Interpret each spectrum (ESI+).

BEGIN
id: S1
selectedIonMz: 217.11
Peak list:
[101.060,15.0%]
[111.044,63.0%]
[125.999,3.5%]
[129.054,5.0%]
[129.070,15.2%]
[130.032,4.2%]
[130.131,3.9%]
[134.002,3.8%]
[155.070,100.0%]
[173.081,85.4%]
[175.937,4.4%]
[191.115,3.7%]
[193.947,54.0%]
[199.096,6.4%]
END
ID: No annotation. It comes off at 206 s.

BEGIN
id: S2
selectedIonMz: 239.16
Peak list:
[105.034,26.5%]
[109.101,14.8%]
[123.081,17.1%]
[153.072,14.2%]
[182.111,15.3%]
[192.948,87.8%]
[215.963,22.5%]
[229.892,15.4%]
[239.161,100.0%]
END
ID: Not annotated. It comes off at 228 s.

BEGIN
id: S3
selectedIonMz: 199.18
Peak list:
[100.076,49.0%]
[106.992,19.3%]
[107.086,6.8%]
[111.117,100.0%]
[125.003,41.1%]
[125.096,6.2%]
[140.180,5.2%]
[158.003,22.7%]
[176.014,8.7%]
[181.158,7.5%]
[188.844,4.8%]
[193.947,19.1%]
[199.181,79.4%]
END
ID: Fragments with one fitting formula: 125.096 C8H13O+, 111.117 C8H15+, 100.076 C5H10NO+. It comes off at 248 s.

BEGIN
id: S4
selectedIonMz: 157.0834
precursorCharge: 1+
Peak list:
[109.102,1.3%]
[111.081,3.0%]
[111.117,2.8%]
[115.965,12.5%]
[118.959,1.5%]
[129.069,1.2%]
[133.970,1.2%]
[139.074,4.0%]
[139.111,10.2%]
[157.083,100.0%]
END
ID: Not annotated. It comes off at 259 s.

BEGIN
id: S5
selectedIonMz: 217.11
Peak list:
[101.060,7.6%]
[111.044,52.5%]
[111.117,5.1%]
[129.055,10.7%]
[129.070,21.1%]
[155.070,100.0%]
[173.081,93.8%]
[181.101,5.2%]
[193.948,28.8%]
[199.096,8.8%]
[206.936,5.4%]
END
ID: Fragments with one fitting formula: 111.117 C8H15+. It comes off at 267 s.

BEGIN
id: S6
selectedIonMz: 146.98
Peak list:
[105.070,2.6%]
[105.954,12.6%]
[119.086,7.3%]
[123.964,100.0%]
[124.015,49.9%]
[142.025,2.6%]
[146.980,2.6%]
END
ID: Reads as inorganic or metal-containing ion. This scan alone may not settle the call. Confidence 0.78. It comes off at 268 s.

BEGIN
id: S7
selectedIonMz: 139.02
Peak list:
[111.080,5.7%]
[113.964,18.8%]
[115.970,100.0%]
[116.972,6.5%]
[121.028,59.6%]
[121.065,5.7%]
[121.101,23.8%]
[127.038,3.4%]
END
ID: Reads as inorganic or metal-containing ion. This scan alone may not settle the call. Confidence 0.78. It comes off at 271 s.

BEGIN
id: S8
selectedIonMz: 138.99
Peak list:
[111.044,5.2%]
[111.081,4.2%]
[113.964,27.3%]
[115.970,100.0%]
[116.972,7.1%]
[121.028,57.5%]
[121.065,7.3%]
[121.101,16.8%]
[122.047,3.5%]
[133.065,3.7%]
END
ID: Unassigned. It comes off at 275 s.

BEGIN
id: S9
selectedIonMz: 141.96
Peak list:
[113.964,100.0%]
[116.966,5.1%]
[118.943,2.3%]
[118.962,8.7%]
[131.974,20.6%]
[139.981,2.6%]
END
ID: Reads as inorganic or metal-containing ion. Confidence 0.80. It comes off at 285 s.

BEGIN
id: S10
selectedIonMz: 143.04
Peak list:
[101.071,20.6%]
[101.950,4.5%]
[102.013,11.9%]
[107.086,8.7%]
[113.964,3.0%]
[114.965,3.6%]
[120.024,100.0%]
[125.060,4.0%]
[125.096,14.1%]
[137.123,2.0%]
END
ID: Not annotated. It comes off at 286 s.

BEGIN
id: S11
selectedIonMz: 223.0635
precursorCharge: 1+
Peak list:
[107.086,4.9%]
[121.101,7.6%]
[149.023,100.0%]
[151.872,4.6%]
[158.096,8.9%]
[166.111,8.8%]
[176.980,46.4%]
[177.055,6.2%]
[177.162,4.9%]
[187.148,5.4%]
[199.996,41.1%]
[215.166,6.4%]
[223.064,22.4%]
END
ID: Fragments with one fitting formula: 158.096 C11H12N+. It comes off at 298 s.

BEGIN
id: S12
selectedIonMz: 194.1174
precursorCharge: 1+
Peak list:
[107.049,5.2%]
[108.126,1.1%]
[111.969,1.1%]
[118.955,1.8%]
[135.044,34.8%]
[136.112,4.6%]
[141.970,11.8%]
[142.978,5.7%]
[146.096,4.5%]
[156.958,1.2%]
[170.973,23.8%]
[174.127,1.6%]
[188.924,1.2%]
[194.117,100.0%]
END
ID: Fragments with one fitting formula: 146.096 C10H12N+, 136.112 C9H14N+, 107.049 C7H7O+. It comes off at 299 s.

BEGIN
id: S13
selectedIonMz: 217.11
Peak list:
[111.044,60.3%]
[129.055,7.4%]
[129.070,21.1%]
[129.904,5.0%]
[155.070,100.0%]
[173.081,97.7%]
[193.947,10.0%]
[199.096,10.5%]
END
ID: Unassigned. It comes off at 313 s.

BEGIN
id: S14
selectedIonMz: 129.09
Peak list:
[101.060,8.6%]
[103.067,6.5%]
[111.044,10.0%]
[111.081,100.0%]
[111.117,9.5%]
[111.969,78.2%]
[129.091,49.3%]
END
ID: Fragments with one fitting formula: 111.081 C7H11O+, 101.060 C5H9O2+. It comes off at 313 s.

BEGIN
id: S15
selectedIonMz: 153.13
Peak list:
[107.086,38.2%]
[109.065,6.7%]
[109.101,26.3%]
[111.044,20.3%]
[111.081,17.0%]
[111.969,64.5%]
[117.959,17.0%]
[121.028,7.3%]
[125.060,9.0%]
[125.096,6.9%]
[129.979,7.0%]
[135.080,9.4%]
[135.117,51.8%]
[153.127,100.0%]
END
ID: Not annotated. It comes off at 314 s.

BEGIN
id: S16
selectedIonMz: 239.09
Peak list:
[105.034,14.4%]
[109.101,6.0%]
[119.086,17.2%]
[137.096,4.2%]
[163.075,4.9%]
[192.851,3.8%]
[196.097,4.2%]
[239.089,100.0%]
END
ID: Fragments with one fitting formula: 137.096 C9H13O+, 119.086 C9H11+, 109.101 C8H13+. It comes off at 326 s.

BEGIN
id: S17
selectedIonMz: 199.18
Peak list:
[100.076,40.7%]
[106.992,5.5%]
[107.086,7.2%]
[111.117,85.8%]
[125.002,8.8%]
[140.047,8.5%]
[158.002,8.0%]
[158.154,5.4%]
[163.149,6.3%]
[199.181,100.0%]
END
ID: Fragments with one fitting formula: 158.154 C9H20NO+, 111.117 C8H15+, 100.076 C5H10NO+. It comes off at 331 s.

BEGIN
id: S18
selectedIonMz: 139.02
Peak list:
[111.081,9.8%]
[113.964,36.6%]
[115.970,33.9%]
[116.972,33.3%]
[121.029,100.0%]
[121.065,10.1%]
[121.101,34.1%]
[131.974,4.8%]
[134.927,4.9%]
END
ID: Reads as inorganic or metal-containing ion. Confidence 0.80. It comes off at 334 s.

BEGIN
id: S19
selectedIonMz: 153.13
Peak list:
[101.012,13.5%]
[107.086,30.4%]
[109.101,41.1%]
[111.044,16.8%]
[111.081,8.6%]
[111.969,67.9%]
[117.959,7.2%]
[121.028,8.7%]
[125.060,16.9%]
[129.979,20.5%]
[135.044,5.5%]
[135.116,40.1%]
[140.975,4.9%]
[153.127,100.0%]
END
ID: No annotation. It comes off at 335 s.

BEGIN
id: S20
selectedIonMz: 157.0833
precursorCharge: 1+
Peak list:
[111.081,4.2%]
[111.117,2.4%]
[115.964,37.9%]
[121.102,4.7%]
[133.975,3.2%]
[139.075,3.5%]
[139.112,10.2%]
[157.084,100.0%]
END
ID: No annotation. It comes off at 338 s.

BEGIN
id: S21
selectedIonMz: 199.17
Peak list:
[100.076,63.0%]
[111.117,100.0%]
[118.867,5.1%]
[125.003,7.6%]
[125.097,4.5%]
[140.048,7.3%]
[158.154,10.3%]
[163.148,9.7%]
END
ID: Fragments with one fitting formula: 111.117 C8H15+. It comes off at 344 s.

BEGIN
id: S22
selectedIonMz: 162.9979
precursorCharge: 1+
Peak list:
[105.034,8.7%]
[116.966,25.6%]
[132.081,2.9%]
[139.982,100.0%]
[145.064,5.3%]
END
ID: Reads as inorganic or metal-containing ion. Confidence 0.80. It comes off at 345 s.

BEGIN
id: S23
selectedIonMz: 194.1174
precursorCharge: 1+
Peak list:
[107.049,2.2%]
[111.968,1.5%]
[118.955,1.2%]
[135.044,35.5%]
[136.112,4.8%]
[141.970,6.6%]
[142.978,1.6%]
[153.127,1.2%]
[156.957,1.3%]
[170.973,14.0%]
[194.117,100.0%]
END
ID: Fragments with one fitting formula: 136.112 C9H14N+, 107.049 C7H7O+. It comes off at 345 s.

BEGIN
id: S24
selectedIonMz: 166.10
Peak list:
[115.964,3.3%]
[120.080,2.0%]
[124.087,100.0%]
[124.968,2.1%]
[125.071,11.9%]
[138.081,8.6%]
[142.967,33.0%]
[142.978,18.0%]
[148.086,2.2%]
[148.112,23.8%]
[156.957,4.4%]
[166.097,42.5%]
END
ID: No confident match or formula. It comes off at 349 s.

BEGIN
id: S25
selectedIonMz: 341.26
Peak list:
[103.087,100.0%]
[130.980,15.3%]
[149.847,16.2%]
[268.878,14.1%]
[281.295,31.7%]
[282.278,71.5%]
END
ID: Fragments with one fitting formula: 103.087 C4H11N2O+. It comes off at 361 s.

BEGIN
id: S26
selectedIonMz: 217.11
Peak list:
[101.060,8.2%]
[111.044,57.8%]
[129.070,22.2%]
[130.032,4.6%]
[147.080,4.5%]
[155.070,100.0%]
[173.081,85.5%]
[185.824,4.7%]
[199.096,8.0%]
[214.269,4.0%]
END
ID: Unassigned. It comes off at 365 s.

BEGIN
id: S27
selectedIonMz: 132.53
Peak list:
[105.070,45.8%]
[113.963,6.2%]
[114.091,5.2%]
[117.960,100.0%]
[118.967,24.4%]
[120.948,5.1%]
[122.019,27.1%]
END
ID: Unknown. It comes off at 366 s.

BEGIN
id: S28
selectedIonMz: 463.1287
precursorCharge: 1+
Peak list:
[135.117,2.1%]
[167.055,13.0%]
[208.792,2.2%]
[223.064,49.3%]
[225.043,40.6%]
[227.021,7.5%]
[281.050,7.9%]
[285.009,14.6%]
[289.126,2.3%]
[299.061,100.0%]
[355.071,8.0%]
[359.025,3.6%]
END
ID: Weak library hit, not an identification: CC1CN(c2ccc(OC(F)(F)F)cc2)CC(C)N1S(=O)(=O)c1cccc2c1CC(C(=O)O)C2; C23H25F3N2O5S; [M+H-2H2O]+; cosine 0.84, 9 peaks. It comes off at 382 s.

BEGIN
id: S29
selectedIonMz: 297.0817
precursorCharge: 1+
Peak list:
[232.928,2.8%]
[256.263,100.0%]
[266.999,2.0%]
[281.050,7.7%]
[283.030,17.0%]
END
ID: Reads as metal adduct ion. Confidence 0.76. It comes off at 383 s.

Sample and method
Acquired on: qExactive
Method: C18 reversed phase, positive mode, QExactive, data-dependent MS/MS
Run type: blank
Project: Fermentation Festival Samples GNPS
Keywords: Fermentation
